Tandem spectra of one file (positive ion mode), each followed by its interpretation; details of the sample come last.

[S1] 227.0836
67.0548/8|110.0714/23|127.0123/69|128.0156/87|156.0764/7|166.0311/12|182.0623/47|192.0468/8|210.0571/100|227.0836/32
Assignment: Probably not a sample metabolite as such: iron adduct ion, FeC9H19N2O+. (p = 0.84). tR 144 s.

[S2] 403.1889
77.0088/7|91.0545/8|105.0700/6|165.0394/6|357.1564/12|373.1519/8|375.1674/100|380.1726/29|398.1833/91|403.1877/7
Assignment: Small ions: 105.0700 C8H9+, 91.0545 C7H7+. tR 154 s.

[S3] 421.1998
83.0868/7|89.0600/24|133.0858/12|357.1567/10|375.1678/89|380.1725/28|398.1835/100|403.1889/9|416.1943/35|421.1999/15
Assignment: Small ions: 89.0600 C4H9O2+. Often a marker: 89.0600 (polyethylene glycol unit); isomers are possible. tR 154 s.

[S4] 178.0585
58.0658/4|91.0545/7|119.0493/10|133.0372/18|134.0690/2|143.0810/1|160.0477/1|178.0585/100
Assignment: Likely histidine, NC(Cc1c[nH]cn1)C(=O)O (C6H9N3O2, [M+Na]+). Class: Carboxylic acids and derivatives. (p = 0.85). tR 140 s.
Assigned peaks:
- 58.0658 C3H8N+
- 133.0372 C5H6N2NaO+ loss of CH3NO
- 134.0690 C5H9N3Na+ loss of CO2
- 160.0477 C6H7N3NaO+ loss of H2O
- 178.0585 precursor
Chance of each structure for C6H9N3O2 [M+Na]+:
- 0.85 histidine, NC(Cc1c[nH]cn1)C(=O)O
- 0.03 NC(Cc1cn2n1C2)C(=O)O
- 0.12 none of these

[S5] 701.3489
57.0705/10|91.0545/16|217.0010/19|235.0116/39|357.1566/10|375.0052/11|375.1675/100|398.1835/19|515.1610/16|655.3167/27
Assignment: Small ions: 91.0545 C7H7+, 57.0705 C4H9+. Often a marker: 91.0545 (benzyl or tropylium); isomers are possible. tR 155 s.

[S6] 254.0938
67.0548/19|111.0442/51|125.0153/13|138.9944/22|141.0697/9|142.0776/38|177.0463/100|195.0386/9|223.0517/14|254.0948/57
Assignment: Best ion formula, uncertain: C13H17ClNO2+. (p = 0.57). tR 147 s.
Assigned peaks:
- 67.0548 C5H7+
- 111.0442 C6H7O2+
- 125.0153 C7H6Cl+
- 138.9944 C7H4ClO+
- 141.0697 C11H9+
- 142.0776 C11H10+•
- 177.0463 C11H10Cl+ loss of C2H7NO2
- 223.0517 C12H12ClO2+ loss of CH5N
- 254.0948 precursor

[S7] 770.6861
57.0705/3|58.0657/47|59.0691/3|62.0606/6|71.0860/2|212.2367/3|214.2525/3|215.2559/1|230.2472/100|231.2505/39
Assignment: Ion C46H92NO7+, likely [M]+ of C46H92NO7; structure open. (p = 0.70). tR 172 s.
Assigned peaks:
- 58.0657 C3H8N+
- 62.0606 C2H8NO+
- 230.2472 C14H32NO+

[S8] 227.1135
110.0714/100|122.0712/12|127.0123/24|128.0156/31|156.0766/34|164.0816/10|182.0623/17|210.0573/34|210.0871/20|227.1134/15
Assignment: Tentatively Carnosine, NCCC(=O)NC(Cc1cnc[nH]1)C(=O)O (C9H14N4O3, [M+H]+). (p = 0.53). tR 154 s.
Assigned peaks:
- 110.0714 C5H8N3+
- 122.0712 C6H8N3+
- 156.0766 C6H10N3O2+ loss of C3H5NO
- 164.0816 C8H10N3O+ loss of CH5NO2
- 210.0871 C9H12N3O3+ loss of NH3
- 227.1134 precursor
Chance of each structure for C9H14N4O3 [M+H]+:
- 0.53 Carnosine, NCCC(=O)NC(Cc1cnc[nH]1)C(=O)O
- 0.47 none of these

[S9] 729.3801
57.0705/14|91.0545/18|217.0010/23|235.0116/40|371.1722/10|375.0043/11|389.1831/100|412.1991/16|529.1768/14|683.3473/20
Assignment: Small ions: 91.0545 C7H7+, 57.0705 C4H9+. Often a marker: 91.0545 (benzyl or tropylium); isomers are possible. tR 157 s.

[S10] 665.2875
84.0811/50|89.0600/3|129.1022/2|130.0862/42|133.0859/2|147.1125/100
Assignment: Small ions: 147.1125 C6H15N2O2+, 84.0811 C5H10N+. Often a marker: 84.0811 (lysine or pipecolate immonium); isomers are possible. tR 143 s.

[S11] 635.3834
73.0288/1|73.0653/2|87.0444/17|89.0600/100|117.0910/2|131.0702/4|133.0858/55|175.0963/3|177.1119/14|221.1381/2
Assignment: Likely HO-PEG14-OH, OCCOCCOCCOCCOCCOCCOCCOCCOCCOCCOCCOCCOCCOCCO (C28H58O15, [M+H]+). Class: Organooxygen compounds. (p = 0.83). tR 134 s.
Assigned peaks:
- 87.0444 C4H7O2+
- 89.0600 C4H9O2+
- 131.0702 C6H11O3+
Chance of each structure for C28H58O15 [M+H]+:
- 0.83 HO-PEG14-OH, OCCOCCOCCOCCOCCOCCOCCOCCOCCOCCOCCOCCOCCOCCO
- 0.17 none of these

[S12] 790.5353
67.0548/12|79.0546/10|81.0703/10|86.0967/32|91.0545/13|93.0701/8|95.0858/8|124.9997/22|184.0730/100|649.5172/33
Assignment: Best ion formula, uncertain: C45H77NO8P+. Class: Glycerophospholipids. (p = 0.86). tR 255 s.
Assigned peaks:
- 67.0548 C5H7+
- 79.0546 C6H7+
- 81.0703 C6H9+
- 86.0967 C5H12N+
- 91.0545 C7H7+
- 93.0701 C7H9+
- 95.0858 C7H11+
- 124.9997 C2H6O4P+
- 184.0730 C5H15NO4P+

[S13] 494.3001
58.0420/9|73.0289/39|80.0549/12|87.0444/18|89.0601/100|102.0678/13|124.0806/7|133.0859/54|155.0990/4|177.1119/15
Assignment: Small ions: 89.0601 C4H9O2+, 87.0444 C4H7O2+, 73.0289 C3H5O2+. Often a marker: 89.0601 (polyethylene glycol unit); isomers are possible. tR 174 s.

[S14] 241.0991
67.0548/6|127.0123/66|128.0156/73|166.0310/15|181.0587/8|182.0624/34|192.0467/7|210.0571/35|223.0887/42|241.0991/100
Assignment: Probably not a sample metabolite as such: iron adduct ion, FeC10H21N2O+. (p = 0.90). tR 145 s.

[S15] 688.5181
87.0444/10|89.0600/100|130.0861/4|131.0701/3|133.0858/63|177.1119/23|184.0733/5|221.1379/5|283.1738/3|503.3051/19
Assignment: Ion C34H74NO12+, likely [M+NH4]+ of C34H70O12; structure open. Class: Organooxygen compounds. (p = 0.89). tR 225 s.
Assigned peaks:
- 87.0444 C4H7O2+
- 89.0600 C4H9O2+
- 221.1379 C10H21O5+
- 503.3051 C22H47O12+
Chance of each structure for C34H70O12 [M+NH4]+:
- 0.36 CCCCCCCCCCCCOCCOCCOCCOCCOCCOCCOCCOCCOCCOCCOCCO
- 0.04 CCCCCCCCCCC(C)OCCOCCOCCOCCOCCOCCOCCOCCOCCOCCOCCO (in silico)
- 0.60 none of these

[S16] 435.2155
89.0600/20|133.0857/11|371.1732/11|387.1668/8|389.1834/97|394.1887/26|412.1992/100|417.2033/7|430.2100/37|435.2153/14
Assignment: Small ions: 89.0600 C4H9O2+. Often a marker: 89.0600 (polyethylene glycol unit); isomers are possible. tR 157 s.

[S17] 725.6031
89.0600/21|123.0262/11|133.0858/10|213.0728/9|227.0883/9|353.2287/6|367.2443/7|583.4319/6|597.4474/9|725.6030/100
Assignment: Small ions: 89.0600 C4H9O2+. Often a marker: 89.0600 (polyethylene glycol unit); isomers are possible. tR 255 s.

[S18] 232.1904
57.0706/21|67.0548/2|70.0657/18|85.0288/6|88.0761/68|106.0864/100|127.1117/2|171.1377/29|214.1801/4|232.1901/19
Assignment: Likely N,N-bis(2-hydroxyethyl)octanamide, CCCCCCCC(=O)N(CCO)CCO (C12H25NO3, [M+H]+). Class: Fatty Acyls. (p = 0.77). tR 146 s.
Assigned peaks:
- 57.0706 C4H9+
- 70.0657 C4H8N+
- 85.0288 C4H5O2+
- 88.0761 C4H10NO+
- 106.0864 C4H12NO2+
- 171.1377 C10H19O2+ loss of C2H7NO
- 232.1901 precursor
Chance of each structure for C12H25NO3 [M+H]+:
- 0.77 N,N-bis(2-hydroxyethyl)octanamide, CCCCCCCC(=O)N(CCO)CCO
- 0.23 none of these

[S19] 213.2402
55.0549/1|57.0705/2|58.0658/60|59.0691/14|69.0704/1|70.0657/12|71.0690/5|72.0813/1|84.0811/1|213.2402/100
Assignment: Ion formula C14H30N+; adduct and structure open. What was isolated is the M+1 isotope of that ion. (p = 0.98). tR 173 s.

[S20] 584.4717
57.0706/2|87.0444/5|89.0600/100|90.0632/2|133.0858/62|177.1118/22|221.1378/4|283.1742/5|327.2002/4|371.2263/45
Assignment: Tentatively CCCCCCCCCCCCCCOCCOCCOCCOCCOCCOCCOCCOCCO or a related isomer (C30H62O9, [M+NH4]+). Class: Organooxygen compounds. (p = 0.60). tR 196 s.
Assigned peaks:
- 87.0444 C4H7O2+
- 89.0600 C4H9O2+
- 221.1378 C10H21O5+
- 283.1742 C12H27O7+
- 371.2263 C16H35O9+
Chance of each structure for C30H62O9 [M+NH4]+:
- 0.60 CCCCCCCCCCCCCCOCCOCCOCCOCCOCCOCCOCCOCCO
- 0.40 none of these

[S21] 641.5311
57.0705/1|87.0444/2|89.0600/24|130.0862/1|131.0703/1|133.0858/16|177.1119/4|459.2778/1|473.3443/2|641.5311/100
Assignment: Small ions: 89.0600 C4H9O2+, 87.0444 C4H7O2+. Often a marker: 89.0600 (polyethylene glycol unit); isomers are possible. tR 245 s.

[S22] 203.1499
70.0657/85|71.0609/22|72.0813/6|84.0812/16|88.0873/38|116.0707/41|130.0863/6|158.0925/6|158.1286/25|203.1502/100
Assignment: Tentatively Symmetric dimethylarginine, CN=C(NC)NCCCC(N)C(=O)O (C8H18N4O2, [M+H]+). Class: Carboxylic acids and derivatives. (p = 0.52). tR 144 s.
Assigned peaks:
- 70.0657 C4H8N+
- 71.0609 C3H7N2+
- 72.0813 C4H10N+
- 84.0812 C5H10N+
- 88.0873 C3H10N3+
- 116.0707 C5H10NO2+ loss of C3H9N3
- 130.0863 C6H12NO2+ loss of C2H7N3
- 158.0925 C6H12N3O2+ loss of C2H7N
- 158.1286 C7H16N3O+ loss of CH3NO
- 203.1502 precursor
Chance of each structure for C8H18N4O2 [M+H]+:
- 0.52 Symmetric dimethylarginine, CN=C(NC)NCCCC(N)C(=O)O
- 0.12 N,N-dimethylarginine, [H]N=C(NCCCC(N)C(=O)O)N(C)C
- 0.36 none of these

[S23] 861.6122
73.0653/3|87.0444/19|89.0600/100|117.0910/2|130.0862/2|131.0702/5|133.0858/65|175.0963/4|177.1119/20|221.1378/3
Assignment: Tentatively CCCCCCCCCCCCCOCCOCCOCCOCCOCCOCCOCCOCCOCCOCCOCCOCCOCCOCCOCCO or a related isomer (C43H88O16, [M+H]+). Class: Organooxygen compounds. (p = 0.54). tR 178 s.
Assigned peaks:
- 87.0444 C4H7O2+
- 89.0600 C4H9O2+
- 131.0702 C6H11O3+
- 175.0963 C8H15O4+
Chance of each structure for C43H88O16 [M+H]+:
- 0.54 CCCCCCCCCCCCCOCCOCCOCCOCCOCCOCCOCCOCCOCCOCCOCCOCCOCCOCCOCCO
- 0.12 CC(C)CCCCCCCCCCOCCOCCOCCOCCOCCOCCOCCOCCOCCOCCOCCOCCOCCOCCOCCO
- 0.34 none of these

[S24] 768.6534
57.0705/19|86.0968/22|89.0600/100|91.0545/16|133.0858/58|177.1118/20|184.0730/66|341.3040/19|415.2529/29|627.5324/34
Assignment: Small ions: 91.0545 C7H7+, 89.0600 C4H9O2+, 86.0968 C5H12N+, 57.0705 C4H9+. Often a marker: 91.0545 (benzyl or tropylium), 89.0600 (polyethylene glycol unit); isomers are possible. tR 234 s.

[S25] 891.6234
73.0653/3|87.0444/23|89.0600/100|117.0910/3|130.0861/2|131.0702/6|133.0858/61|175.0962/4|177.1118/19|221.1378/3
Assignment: Best ion formula, uncertain: C44H91O17+. This ion alone may not settle the call. (p = 0.79). tR 175 s.
Assigned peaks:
- 87.0444 C4H7O2+
- 89.0600 C4H9O2+
- 131.0702 C6H11O3+

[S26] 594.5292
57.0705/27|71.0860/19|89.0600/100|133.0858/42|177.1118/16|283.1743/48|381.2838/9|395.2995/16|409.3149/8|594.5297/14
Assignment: Ion C33H72NO7+, likely [M+NH4]+ of C33H68O7; structure open. Class: Organooxygen compounds. (p = 0.92). tR 223 s.
Assigned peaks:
- 57.0705 C4H9+
- 71.0860 C5H11+
- 283.1743 C12H27O7+
- 381.2838 C19H41O7+
- 395.2995 C20H43O7+
- 409.3149 C21H45O7+
- 594.5297 precursor
Chance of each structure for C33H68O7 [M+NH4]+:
- 0.28 CCCCCCCCCCCCCOCCOCCOCCOCCOCCOCCOCCCCCCCC
- 0.04 CCCCCCCCCCCCCCCCCCCCCOCCOCCOCCOCCOCCOCCO (in silico)
- 0.68 none of these

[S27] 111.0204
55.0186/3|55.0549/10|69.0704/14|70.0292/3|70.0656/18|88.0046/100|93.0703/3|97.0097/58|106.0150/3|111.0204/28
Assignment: Unassigned. tR 243 s.

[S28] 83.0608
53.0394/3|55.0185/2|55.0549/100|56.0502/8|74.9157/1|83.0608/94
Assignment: Ion C4H7N2+, likely [M+H]+ of C4H6N2; structure open. tR 153 s.

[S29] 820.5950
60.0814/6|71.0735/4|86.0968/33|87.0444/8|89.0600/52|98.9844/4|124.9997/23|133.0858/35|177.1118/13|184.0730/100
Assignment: Small ions: 89.0600 C4H9O2+, 87.0444 C4H7O2+, 86.0968 C5H12N+, 60.0814 C3H10N+. Often a marker: 89.0600 (polyethylene glycol unit); isomers are possible. tR 200 s.

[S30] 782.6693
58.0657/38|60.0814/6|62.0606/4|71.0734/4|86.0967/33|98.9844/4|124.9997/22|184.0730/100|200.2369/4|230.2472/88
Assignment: Small ions: 86.0967 C5H12N+, 60.0814 C3H10N+, 58.0657 C3H8N+. tR 209 s.

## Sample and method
Mass spectrometer: q-exactive plus
Run type: pooled QC
Title: chronic-stage Chagas disease - inner vs outer left ventricle (mouse)
